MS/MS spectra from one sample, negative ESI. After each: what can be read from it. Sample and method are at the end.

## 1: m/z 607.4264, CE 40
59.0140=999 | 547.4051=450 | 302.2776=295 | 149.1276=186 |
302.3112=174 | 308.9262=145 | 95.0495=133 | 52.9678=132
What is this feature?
Precursor loses C2H4O2 to 547.4051. Observed at 13.8 min.

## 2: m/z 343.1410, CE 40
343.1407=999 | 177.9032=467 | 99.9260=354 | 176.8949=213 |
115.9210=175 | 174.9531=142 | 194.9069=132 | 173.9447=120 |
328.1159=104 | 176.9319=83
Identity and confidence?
Reads as metal adduct ion. Observed at 13.9 min.

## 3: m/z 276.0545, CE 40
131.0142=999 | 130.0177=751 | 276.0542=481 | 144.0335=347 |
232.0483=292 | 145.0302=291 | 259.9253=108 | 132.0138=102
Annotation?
Candidate ion formulas, none certain: C13H11ClN3O2-, score 0.11. Observed at 13.9 min.

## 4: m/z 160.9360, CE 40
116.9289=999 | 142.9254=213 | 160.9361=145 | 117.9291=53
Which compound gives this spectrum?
Reads as inorganic or metal-containing ion. Observed at 13.9 min.

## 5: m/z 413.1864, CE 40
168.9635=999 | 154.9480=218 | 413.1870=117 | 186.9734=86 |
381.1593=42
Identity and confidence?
Candidate ion formulas, none certain: C17H33O9S-, score 0.33. Observed at 13.9 min.

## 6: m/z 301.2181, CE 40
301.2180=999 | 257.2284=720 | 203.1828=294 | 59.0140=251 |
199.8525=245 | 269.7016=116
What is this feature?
Ion C20H29O2-, likely [M-H]- of C20H30O2; structure open. Class: Fatty Acyls. Observed at 13.9 min.

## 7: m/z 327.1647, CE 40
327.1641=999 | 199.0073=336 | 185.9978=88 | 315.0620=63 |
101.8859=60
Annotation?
Ion C17H27O4S-, likely [M-H]- of C17H28O4S; structure open. This scan alone may not settle the call. Observed at 13.8 min.

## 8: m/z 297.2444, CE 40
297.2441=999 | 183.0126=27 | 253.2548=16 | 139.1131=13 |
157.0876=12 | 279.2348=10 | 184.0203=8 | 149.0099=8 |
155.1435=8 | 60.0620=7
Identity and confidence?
Composition C18H33O3-; not identified further. This scan alone may not settle the call. Observed at 13.9 min.

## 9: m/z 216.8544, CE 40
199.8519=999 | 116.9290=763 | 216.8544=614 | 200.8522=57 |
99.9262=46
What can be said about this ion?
Reads as inorganic or metal-containing ion. Observed at 13.9 min.

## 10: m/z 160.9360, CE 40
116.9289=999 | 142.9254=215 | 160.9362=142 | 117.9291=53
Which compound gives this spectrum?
Reads as inorganic or metal-containing ion. Observed at 13.7 min.

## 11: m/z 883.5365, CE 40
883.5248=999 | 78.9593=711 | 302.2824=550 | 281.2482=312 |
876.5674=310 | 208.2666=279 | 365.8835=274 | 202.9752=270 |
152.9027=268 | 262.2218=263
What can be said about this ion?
Fragment formulas: 202.9752 C6H4O6P-, 78.9593 O3P-. Ion formula probably C47H80O13P-. Observed at 14.0 min.

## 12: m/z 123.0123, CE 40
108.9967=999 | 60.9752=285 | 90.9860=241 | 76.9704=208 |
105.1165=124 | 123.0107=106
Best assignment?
Ion formula probably C3H7O3S-. Observed at 13.8 min.

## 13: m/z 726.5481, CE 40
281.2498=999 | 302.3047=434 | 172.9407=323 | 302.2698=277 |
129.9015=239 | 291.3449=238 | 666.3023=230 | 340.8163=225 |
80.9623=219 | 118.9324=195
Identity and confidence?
Ion formula probably C41H77NO7P-. This scan alone may not settle the call. Observed at 13.8 min.

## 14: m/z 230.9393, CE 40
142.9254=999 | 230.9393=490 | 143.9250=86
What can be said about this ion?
Reads as inorganic or metal-containing ion. Observed at 13.9 min.

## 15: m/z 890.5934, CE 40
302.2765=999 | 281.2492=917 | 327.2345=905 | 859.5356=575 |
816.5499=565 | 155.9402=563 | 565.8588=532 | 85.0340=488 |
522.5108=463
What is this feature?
Ion formula probably C50H85NO10P-. Observed at 13.8 min.

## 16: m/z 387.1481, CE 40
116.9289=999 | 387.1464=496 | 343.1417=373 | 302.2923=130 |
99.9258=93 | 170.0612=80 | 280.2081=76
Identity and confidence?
Likely iron adduct ion: FeC17H31O6-. Observed at 13.8 min.

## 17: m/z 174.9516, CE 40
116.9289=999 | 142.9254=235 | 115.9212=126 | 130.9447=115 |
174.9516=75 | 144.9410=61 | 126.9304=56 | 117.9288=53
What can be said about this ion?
Reads as inorganic or metal-containing ion. Observed at 13.8 min.

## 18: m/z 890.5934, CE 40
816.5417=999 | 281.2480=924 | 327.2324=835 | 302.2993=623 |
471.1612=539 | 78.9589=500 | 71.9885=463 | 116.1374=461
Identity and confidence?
Composition C50H85NO10P-; not identified further. This scan alone may not settle the call. Observed at 13.9 min.

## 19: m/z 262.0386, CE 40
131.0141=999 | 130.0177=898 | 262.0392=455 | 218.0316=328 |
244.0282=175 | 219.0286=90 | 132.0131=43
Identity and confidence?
Reads as metal adduct ion. Observed at 13.7 min.

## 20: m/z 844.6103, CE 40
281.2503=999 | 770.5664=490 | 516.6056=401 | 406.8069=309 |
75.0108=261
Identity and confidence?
Likely the lipid PS 40:1 (C46H88NO10P, [M-H]-). Observed at 13.9 min.

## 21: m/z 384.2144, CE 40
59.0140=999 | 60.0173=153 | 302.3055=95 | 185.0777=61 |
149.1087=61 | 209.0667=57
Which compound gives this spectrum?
Candidate ion formulas, none certain: C18H30N3O6-, score 0.09. Observed at 13.8 min.

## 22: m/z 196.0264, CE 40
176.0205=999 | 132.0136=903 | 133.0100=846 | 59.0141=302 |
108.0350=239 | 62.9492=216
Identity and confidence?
Precursor loses HF to 176.0205. Observed at 13.8 min.

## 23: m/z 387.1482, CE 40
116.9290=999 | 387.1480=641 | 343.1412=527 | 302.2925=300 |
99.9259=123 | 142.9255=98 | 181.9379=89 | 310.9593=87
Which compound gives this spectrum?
Likely iron adduct ion: FeC17H31O6-. Observed at 13.9 min.

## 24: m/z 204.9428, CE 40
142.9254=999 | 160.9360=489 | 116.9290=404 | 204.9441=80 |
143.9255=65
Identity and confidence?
Reads as inorganic or metal-containing ion. Observed at 13.8 min.

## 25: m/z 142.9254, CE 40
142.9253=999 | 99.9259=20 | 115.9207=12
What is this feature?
Ion formula probably C3BrN2-. Observed at 13.9 min.

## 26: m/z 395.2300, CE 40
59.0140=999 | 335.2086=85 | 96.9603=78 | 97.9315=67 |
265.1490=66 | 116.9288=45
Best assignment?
Candidate ion formulas, none certain: C18H35O9-, score 0.76. Observed at 13.7 min.

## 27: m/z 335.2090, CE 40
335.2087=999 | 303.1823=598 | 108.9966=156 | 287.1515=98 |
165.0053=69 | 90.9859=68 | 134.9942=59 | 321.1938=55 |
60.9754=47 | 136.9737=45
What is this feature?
Candidate ion formulas, none certain: C16H31O7-, score 0.62. The first would be C16H32O7 as [M-H]-. If C16H31O7-: peaks explained: 303.1823 C15H27O6-, 287.1515 C14H23O6-. Precursor loses CH4O to 303.1823. Observed at 13.9 min.

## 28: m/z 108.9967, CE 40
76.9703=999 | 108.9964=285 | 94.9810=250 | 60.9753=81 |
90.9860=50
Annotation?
Ion C2H5O3S-, likely [M-H]- of C2H6O3S; structure open. This scan alone may not settle the call. Observed at 13.8 min.
Possible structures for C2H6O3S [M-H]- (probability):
  C=S(=O)(O)OC: 0.22
  Methyl methanesulfonate, COS(C)(=O)=O: 0.04
  Ethanesulfonic acid, CCS(=O)(=O)O: 0.03
  other: 0.71

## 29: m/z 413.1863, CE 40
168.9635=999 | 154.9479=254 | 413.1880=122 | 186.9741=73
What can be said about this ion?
Candidate ion formulas, none certain: C17H33O9S-, score 0.32. Observed at 13.8 min.

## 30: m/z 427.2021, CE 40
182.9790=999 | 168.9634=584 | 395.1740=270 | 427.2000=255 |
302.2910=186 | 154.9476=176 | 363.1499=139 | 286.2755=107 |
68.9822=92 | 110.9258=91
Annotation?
Candidate ion formulas, none certain: C18H35O9S-, score 0.13. Observed at 13.9 min.

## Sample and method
Acquired on: Thermo Q Exactive HF hybrid Orbitrap
Study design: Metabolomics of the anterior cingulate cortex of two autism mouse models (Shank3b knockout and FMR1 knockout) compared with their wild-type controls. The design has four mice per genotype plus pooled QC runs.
Run type: pooled QC
Run details: chromatography: Reversed phase; Thermo Hypersil GOLD aQ (100 x 2.1mm,1.9um); material: Brain cortex
Study: Metabolic analysis of Anterior Cingulate Cortex in two Autism Spectrum Disorder mouse models
